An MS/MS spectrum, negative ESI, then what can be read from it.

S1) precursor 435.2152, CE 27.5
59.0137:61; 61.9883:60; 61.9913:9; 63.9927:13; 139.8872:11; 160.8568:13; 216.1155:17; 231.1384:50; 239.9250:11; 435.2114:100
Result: By mass alone: 59.0137 C2H3O2-. Formula: undetermined. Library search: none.

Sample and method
Source given for the study: Ardisia japonica
MS platform: Q Exactive
Dataset: Reference metabolome of Ardisia japonica, several tissues, redundant spectra removed
